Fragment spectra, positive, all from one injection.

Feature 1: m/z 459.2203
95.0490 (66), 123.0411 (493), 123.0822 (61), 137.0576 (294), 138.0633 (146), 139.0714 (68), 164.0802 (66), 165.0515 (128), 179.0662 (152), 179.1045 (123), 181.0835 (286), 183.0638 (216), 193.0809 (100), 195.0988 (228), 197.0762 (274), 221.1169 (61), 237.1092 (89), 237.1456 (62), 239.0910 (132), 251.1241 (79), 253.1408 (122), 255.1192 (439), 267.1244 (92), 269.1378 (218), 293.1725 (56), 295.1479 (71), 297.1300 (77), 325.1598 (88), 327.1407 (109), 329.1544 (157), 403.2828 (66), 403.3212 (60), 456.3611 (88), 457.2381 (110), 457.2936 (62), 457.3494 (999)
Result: Probably not a sample metabolite as such: magnesium adduct ion, MgC16H38N3O8Cl+. Retention 8.1 min.

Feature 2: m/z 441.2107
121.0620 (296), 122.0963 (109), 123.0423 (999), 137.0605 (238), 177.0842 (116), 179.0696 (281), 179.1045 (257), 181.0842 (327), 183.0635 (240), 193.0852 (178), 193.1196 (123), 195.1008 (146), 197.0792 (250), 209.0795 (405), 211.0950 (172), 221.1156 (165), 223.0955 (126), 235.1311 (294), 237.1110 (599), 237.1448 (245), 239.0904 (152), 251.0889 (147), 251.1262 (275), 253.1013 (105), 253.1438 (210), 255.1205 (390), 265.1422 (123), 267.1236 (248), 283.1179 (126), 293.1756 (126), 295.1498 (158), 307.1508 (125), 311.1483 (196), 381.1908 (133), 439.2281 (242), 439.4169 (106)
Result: Mass differences fit C2H4O2 to 381.1908. Ion formula probably C20H34NaO9+. This scan alone may not settle the call. Retention 8.1 min.

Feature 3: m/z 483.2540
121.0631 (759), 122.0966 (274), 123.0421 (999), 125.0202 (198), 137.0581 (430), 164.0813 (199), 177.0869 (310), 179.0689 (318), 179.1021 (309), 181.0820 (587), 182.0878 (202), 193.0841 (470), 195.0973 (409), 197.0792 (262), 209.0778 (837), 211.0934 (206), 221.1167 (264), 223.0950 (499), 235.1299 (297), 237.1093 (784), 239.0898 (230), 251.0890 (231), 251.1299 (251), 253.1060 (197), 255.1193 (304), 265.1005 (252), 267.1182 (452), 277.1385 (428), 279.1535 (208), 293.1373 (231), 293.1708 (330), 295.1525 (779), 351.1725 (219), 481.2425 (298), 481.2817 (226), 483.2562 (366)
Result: Ion formula probably C23H40NaO9+. This scan alone may not settle the call. Retention 8.1 min.

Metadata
Organism: Ochroconis constricta
Mass spectrometer: impact HD
Preparation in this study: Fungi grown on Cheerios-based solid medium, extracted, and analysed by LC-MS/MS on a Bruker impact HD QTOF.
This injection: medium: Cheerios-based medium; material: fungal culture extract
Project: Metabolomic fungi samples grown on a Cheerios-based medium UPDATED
